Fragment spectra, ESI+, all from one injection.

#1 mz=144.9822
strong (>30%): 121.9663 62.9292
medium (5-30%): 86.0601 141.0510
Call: Reads as inorganic or metal-containing ion. tR 6.5 min. Energy setting: 57.

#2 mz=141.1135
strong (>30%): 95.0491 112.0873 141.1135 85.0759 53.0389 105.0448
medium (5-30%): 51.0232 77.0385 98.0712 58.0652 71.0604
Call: [M+H]+ of C6H12N4; best candidate, uncertain: Methenamine, C1N2CN3CN1CN(C2)C3. Class: Diazinanes. The spectrum may be mixed. tR 6.5 min. Energy setting: 57.
Structure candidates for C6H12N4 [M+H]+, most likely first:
- Methenamine, C1N2CN3CN1CN(C2)C3 0.62
- 1,3,5,7-tetrazatricyclo[5.1.1.13,5]decane, C1N2CN1CN1CN(C1)C2 0.16
- 1,2,3,4,5,6,7,8-octahydropyrazino[2,3-b]pyrazine, C1CNC2=C(N1)NCCN2 0.04
- something else 0.18
Peaks:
- m/z 51.0232 C4H3+
- m/z 53.0389 C4H5+
- m/z 58.0652 C3H8N+
- m/z 71.0604 C3H7N2+
- m/z 85.0759 C4H9N2+
- m/z 98.0712 C4H8N3+
- m/z 112.0873 C5H10N3+
- m/z 141.1135 precursor

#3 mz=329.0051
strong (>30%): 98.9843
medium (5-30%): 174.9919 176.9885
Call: Tentative composition C9H19Cl3O4P+. What was isolated is the M+2 isotope of that ion. tR 6.5 min. Energy setting: 57.

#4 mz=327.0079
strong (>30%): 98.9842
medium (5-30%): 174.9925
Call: Tentative composition C9H19Cl3O4P+. Class: Organic phosphoric acids and derivatives. tR 6.5 min. Energy setting: 57.
Structure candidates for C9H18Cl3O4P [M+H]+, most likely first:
- Tris(1-chloro-2-propyl)phosphate, CC(CCl)OP(=O)(OC(C)CCl)OC(C)CCl 0.30
- Tris(2-chloropropyl) phosphate, CC(Cl)COP(=O)(OCC(C)Cl)OCC(C)Cl 0.04
- something else 0.66

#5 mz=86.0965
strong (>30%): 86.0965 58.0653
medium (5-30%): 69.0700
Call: Likely formula C5H11N ([M+H]+, ion C5H12N+). tR 6.5 min. Energy setting: 57.
Peaks:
- m/z 58.0653 C3H8N+
- m/z 69.0700 C5H9+
- m/z 86.0965 precursor

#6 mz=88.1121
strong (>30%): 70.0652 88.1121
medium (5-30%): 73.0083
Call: Ion formula C5H14N+; adduct and structure open. A better scan would help confirm this. The spectrum may be mixed. tR 6.5 min. Energy setting: 57.

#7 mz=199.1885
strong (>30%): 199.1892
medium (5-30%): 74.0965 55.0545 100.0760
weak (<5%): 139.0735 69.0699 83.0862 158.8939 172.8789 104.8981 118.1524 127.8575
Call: Fragments with one fitting formula: 74.0965 C4H12N+. Formula: undetermined. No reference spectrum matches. tR 6.5 min. Energy setting: 57.

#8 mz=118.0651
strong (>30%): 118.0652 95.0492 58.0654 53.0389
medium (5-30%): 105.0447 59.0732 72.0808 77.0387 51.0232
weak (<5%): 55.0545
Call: Ion formula C8H8N+; adduct and structure open. tR 6.5 min. Energy setting: 57.

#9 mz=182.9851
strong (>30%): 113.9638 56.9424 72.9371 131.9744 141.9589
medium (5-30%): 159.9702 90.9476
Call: Reads as inorganic or metal-containing ion. tR 6.5 min. Energy setting: 57.

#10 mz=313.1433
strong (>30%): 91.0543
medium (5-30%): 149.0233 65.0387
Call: Likely Benzyl butyl phthalate, CCCCOC(=O)c1ccccc1C(=O)OCc1ccccc1 or a close isomer (C19H20O4, [M+H]+). Class: Benzene and substituted derivatives. tR 6.6 min. Energy setting: 57.
Structure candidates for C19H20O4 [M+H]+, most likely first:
- Benzyl butyl phthalate, CCCCOC(=O)c1ccccc1C(=O)OCc1ccccc1 0.85
- something else 0.15
Peaks:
- m/z 65.0387 C5H5+
- m/z 91.0543 C7H7+
- m/z 149.0233 C8H5O3+

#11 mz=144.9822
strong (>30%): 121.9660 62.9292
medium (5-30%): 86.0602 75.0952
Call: Reads as inorganic or metal-containing ion. tR 6.6 min. Energy setting: 57.

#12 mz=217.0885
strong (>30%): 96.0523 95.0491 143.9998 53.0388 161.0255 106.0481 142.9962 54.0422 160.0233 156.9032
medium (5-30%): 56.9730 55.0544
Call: Probably not a sample metabolite as such: magnesium adduct ion, MgC4H16N3O4Na+. tR 6.6 min. Energy setting: 57.

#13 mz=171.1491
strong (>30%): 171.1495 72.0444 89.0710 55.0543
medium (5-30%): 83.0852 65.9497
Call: Likely formula C9H18N2O ([M+H]+, ion C9H19N2O+). tR 6.6 min. Energy setting: 57.
Structure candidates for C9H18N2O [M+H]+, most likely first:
- 3-Cyclohexyl-1,1-dimethylurea, CN(C)C(=O)NC1CCCCC1 0.28
- something else 0.72
Peaks:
- m/z 55.0543 C4H7+
- m/z 72.0444 C3H6NO+
- m/z 83.0852 C6H11+
- m/z 89.0710 C3H9N2O+
- m/z 171.1495 precursor

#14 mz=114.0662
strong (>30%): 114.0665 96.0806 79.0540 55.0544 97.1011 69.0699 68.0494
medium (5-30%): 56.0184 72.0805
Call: Tentative composition C4H8N3O+. The spectrum may be mixed. tR 6.6 min. Energy setting: 57.

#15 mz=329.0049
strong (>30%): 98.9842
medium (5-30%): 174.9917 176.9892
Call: Tentative composition C9H19Cl3O4P+. Class: Organic phosphoric acids and derivatives. What was isolated is the M+2 isotope of that ion. tR 6.6 min. Energy setting: 57.

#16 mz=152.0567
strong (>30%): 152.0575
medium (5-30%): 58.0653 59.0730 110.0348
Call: Ion formula C5H6N5O+; adduct and structure open. A better scan would help confirm this. tR 6.6 min. Energy setting: 57.

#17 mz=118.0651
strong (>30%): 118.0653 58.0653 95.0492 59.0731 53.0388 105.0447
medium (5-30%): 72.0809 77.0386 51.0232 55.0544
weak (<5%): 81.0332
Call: Ion formula C8H8N+; adduct and structure open. tR 6.6 min. Energy setting: 57.

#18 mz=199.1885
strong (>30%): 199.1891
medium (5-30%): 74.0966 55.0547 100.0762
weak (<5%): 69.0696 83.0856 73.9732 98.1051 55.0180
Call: Fragments with one fitting formula: 74.0966 C4H12N+. Formula: undetermined. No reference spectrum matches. tR 6.6 min. Energy setting: 57.

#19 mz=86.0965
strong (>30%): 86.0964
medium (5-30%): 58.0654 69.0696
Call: Likely formula C5H11N ([M+H]+, ion C5H12N+). tR 6.6 min. Energy setting: 57.
Peaks:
- m/z 58.0654 C3H8N+
- m/z 69.0696 C5H9+
- m/z 86.0964 precursor

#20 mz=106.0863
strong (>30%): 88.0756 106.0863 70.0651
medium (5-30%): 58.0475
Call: Likely formula C4H11NO2 ([M+H]+, ion C4H12NO2+). tR 6.6 min. Energy setting: 57.
Structure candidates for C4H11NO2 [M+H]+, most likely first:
- Diethanolamine, OCCNCCO 0.36
- 1-aminobutane-1,3-diol, CC(O)CC(N)O 0.14
- 1-(methylamino)propane-2,2-diol, CNCC(C)(O)O 0.07
- something else 0.43
Peaks:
- m/z 70.0651 C4H8N+
- m/z 88.0756 C4H10NO+
- m/z 106.0863 precursor

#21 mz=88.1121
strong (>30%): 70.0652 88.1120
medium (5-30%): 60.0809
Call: Likely formula C5H13N ([M+H]+, ion C5H14N+). The spectrum may be mixed. tR 6.6 min. Energy setting: 57.

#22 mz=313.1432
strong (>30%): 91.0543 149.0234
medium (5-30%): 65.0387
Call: Likely Benzyl butyl phthalate, CCCCOC(=O)c1ccccc1C(=O)OCc1ccccc1 or a close isomer (C19H20O4, [M+H]+). Class: Benzene and substituted derivatives. tR 6.6 min. Energy setting: 57.
Structure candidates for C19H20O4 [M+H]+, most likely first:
- Benzyl butyl phthalate, CCCCOC(=O)c1ccccc1C(=O)OCc1ccccc1 0.85
- something else 0.15
Peaks:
- m/z 65.0387 C5H5+
- m/z 91.0543 C7H7+
- m/z 149.0234 C8H5O3+

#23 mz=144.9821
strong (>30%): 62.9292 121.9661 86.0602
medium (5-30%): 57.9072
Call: Reads as inorganic or metal-containing ion. tR 6.7 min. Energy setting: 57.

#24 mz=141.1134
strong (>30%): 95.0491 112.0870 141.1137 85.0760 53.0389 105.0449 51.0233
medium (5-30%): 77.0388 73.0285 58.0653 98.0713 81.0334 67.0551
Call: [M+H]+ of C6H12N4; best candidate, uncertain: Methenamine, C1N2CN3CN1CN(C2)C3. Class: Diazinanes. The spectrum may be mixed. tR 6.7 min. Energy setting: 57.
Structure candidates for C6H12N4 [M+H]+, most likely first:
- Methenamine, C1N2CN3CN1CN(C2)C3 0.61
- 1,3,5,7-tetrazatricyclo[5.1.1.13,5]decane, C1N2CN1CN1CN(C1)C2 0.16
- 1,2,3,4,5,6,7,8-octahydropyrazino[2,3-b]pyrazine, C1CNC2=C(N1)NCCN2 0.04
- something else 0.19
Peaks:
- m/z 51.0233 C4H3+
- m/z 53.0389 C4H5+
- m/z 58.0653 C3H8N+
- m/z 85.0760 C4H9N2+
- m/z 98.0713 C4H8N3+
- m/z 112.0870 C5H10N3+
- m/z 141.1137 precursor

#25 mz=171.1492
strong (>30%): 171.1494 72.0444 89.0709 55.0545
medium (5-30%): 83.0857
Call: Likely formula C9H18N2O ([M+H]+, ion C9H19N2O+). tR 6.7 min. Energy setting: 57.
Structure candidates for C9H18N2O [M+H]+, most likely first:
- 3-Cyclohexyl-1,1-dimethylurea, CN(C)C(=O)NC1CCCCC1 0.28
- something else 0.72
Peaks:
- m/z 55.0545 C4H7+
- m/z 72.0444 C3H6NO+
- m/z 83.0857 C6H11+
- m/z 89.0709 C3H9N2O+
- m/z 171.1494 precursor

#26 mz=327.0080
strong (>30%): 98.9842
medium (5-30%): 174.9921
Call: Tentative composition C9H19Cl3O4P+. tR 6.7 min. Energy setting: 57.
Structure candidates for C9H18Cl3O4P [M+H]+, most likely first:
- Tris(2-chloropropyl) phosphate, CC(Cl)COP(=O)(OCC(C)Cl)OCC(C)Cl 0.39
- Tris(1-chloro-2-propyl)phosphate, CC(CCl)OP(=O)(OC(C)CCl)OC(C)CCl 0.17
- bis(1-chloropropan-2-yl) 2-chloropropyl phosphate, CC(Cl)COP(=O)(OC(C)CCl)OC(C)CCl 0.06
- 1-chloropropan-2-yl bis(2-chloropropyl) phosphate, CC(Cl)COP(=O)(OCC(C)Cl)OC(C)CCl 0.04
- Tris(3-chloropropyl) phosphate, O=P(OCCCCl)(OCCCCl)OCCCCl 0.04
- something else 0.30

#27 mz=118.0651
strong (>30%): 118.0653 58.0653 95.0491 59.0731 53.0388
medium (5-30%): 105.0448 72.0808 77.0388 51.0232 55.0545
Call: Ion formula C8H8N+; adduct and structure open. tR 6.7 min. Energy setting: 57.

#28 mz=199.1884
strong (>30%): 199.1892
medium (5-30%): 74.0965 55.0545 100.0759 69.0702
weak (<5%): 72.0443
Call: Tentative composition C12H24NO+. What was isolated is the M+1 isotope of that ion. tR 6.7 min. Energy setting: 57.

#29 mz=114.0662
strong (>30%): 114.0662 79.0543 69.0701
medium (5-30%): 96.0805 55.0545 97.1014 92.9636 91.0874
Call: Tentative composition C4H8N3O+. The spectrum may be mixed. tR 6.7 min. Energy setting: 57.

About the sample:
Instrument: Thermo Q Exactive HF hybrid Orbitrap
Sample: run type: blank
Study: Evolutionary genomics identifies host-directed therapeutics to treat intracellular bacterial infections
